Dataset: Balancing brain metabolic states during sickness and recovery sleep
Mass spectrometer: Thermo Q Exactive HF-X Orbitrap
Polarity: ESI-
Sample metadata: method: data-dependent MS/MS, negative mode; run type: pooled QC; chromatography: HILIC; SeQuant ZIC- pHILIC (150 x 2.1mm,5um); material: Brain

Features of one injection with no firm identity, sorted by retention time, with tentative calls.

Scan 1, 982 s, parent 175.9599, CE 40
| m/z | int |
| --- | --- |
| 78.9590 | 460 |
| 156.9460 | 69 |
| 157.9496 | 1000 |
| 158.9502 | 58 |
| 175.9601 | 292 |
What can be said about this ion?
Reads as inorganic or metal-containing ion.

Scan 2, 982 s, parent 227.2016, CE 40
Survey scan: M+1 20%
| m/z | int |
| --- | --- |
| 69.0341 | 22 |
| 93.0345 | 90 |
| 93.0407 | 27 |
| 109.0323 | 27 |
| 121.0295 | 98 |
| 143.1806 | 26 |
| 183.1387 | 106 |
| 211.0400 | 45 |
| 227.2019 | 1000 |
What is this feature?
C14H27O2-; most likely C14H28O2 as [M-H]-. No structure assigned.

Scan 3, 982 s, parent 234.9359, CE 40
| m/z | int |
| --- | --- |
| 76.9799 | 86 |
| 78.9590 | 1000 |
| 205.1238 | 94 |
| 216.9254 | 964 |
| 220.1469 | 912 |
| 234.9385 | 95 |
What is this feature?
Reads as inorganic or metal-containing ion. The spectrum may be mixed.

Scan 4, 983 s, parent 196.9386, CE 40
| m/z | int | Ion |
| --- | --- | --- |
| 78.9590 | 1000 | O3P- metaphosphate |
| 196.9395 | 198 | precursor |
Annotation?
Likely Medronic acid, O=P(O)(O)CP(=O)(O)O (CH6O6P2, [M+Na-2H]-). This ion alone may not settle the call.

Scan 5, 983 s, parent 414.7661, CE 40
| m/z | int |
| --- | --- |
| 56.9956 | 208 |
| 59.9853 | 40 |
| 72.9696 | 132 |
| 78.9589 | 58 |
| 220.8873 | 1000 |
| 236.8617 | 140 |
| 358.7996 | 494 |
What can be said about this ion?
Reads as inorganic or metal-containing ion.

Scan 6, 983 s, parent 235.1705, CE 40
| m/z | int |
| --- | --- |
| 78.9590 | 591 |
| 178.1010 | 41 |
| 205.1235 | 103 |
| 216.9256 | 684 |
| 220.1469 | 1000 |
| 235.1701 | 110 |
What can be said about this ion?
C15H23O2-; most likely C15H24O2 as [M-H]-. No structure assigned. Much of the strong signal is not assigned to this ion. The spectrum may be mixed.

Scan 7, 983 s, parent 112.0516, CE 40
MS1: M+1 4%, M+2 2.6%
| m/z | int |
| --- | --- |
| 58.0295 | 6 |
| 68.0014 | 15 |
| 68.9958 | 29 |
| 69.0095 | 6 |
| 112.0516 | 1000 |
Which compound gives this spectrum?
C4H6N3O-; most likely C4H7N3O as [M-H]-. No structure assigned.

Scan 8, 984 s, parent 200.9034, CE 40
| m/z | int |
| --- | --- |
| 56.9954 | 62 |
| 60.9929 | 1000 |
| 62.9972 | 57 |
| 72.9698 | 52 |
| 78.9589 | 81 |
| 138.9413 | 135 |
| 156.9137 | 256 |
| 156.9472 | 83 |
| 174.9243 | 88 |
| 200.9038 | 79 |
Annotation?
Reads as inorganic or metal-containing ion.

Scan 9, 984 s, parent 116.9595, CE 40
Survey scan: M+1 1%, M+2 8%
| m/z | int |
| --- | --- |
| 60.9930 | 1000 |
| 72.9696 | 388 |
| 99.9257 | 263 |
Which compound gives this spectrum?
Reads as inorganic or metal-containing ion. This scan alone may not settle the call.

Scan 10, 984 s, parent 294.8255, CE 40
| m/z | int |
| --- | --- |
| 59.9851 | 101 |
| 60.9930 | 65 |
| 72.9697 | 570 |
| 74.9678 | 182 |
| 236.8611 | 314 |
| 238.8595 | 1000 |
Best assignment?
Reads as inorganic or metal-containing ion.

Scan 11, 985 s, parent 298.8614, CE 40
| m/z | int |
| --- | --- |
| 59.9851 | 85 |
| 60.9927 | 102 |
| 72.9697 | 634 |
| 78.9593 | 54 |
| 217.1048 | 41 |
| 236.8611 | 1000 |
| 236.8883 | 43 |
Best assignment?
Reads as inorganic or metal-containing ion.

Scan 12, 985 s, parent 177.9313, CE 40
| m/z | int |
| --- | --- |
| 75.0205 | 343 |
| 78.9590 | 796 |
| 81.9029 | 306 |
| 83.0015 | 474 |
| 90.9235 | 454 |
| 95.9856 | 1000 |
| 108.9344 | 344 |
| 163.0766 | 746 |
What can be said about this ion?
Reads as inorganic or metal-containing ion.

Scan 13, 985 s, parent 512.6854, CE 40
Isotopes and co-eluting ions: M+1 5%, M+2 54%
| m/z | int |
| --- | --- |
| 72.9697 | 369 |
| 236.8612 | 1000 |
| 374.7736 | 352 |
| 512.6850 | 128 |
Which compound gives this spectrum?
Reads as inorganic or metal-containing ion.

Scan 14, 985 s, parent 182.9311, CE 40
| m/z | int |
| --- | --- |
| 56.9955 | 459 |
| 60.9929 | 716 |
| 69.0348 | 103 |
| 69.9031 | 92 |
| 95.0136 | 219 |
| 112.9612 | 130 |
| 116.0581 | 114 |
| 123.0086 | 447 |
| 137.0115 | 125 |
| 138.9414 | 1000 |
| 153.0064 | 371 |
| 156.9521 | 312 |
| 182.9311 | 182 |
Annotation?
Losses from the precursor: CO2 to 138.9414. No confident formula. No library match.

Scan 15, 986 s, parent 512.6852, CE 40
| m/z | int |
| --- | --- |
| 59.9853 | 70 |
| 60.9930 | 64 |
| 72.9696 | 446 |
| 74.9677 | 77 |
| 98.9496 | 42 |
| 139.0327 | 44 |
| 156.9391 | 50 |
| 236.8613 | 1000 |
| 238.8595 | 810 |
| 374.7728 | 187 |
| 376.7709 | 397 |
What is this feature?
Reads as inorganic or metal-containing ion.

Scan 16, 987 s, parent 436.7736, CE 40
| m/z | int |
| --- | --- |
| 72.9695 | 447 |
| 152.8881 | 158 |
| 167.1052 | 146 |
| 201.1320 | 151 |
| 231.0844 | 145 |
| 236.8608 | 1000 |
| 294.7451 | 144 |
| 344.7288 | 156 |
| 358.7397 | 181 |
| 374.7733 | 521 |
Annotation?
Reads as inorganic or metal-containing ion.

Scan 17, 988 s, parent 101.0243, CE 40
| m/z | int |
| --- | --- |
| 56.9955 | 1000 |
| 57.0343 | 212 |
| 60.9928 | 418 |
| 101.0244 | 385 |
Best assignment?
Composition C4H5O3-; not identified further. The spectrum may be mixed.

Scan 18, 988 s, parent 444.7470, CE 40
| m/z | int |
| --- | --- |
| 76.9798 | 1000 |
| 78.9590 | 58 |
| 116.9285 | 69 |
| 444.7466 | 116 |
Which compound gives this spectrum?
Reads as inorganic or metal-containing ion.

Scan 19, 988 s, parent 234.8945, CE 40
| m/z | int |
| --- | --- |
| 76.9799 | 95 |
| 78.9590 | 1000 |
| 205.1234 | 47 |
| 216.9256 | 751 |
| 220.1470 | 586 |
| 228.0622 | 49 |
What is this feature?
Reads as inorganic or metal-containing ion. The spectrum may be mixed.

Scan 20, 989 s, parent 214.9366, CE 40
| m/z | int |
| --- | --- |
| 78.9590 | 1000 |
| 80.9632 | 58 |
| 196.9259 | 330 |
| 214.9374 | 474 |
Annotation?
Reads as inorganic or metal-containing ion. The spectrum may be mixed.

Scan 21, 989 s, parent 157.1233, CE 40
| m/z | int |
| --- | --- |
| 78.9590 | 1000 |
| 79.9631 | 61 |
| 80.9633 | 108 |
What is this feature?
Best ion formula, uncertain: C9H17O2-. Much of the strong signal is not assigned to this ion. The spectrum may be mixed.

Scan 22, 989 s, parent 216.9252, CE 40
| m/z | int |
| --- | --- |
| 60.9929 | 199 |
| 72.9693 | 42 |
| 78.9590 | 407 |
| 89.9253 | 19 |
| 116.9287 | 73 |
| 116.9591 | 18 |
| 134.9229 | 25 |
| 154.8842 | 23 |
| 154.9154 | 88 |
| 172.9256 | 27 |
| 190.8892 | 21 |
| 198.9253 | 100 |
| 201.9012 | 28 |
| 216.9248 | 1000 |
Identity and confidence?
Reads as inorganic or metal-containing ion. The spectrum may be mixed.

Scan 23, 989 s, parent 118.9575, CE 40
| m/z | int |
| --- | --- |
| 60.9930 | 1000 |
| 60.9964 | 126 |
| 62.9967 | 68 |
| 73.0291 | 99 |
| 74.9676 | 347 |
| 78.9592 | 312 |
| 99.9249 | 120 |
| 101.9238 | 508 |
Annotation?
Losses from the precursor: CO2 to 74.9676. No confident formula. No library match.

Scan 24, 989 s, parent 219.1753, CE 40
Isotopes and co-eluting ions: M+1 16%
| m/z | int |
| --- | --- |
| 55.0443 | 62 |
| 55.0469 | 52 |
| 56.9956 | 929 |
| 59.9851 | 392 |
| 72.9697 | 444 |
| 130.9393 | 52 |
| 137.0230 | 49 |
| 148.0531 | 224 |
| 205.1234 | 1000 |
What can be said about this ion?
Best ion formula, uncertain: C15H23O-. This scan alone may not settle the call. Much of the strong signal is not assigned to this ion.

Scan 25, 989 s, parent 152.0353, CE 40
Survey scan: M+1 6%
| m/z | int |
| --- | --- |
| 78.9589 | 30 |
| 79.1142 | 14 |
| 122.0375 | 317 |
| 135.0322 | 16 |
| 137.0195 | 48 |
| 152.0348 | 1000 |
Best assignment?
C7H6NO3-; most likely C7H7NO3 as [M-H]-. No structure assigned.

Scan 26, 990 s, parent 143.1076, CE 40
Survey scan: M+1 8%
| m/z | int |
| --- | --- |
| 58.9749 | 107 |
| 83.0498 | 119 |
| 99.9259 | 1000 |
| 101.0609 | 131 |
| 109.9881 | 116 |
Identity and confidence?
C8H15O2-; most likely C8H16O2 as [M-H]-. No structure assigned. Much of the strong signal is not assigned to this ion.

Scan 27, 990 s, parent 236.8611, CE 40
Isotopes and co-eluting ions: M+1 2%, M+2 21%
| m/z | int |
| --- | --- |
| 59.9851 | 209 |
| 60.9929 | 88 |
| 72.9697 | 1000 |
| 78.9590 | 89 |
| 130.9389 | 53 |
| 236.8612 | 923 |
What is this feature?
Reads as inorganic or metal-containing ion.

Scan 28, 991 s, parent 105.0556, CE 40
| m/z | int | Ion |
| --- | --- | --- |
| 59.0137 | 1000 | C2H3O2- loss of C2H6O |
| 59.9965 | 171 |  |
| 61.0295 | 300 | C2H5O2- loss of C2H4O |
What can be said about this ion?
[M-H]- of C4H10O3; a weak lead is Diethylene glycol, OCCOCCO or something close to it.
Ranked candidates for C4H10O3 [M-H]-: Diethylene glycol, OCCOCCO, p=0.46 | something else, p=0.54

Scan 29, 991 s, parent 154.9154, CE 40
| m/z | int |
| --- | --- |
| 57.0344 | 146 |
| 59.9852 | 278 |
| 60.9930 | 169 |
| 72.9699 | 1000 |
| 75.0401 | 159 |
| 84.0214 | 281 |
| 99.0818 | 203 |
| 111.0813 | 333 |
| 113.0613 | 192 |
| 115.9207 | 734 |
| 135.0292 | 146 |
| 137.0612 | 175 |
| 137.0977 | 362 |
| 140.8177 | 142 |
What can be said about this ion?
No confident formula. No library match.
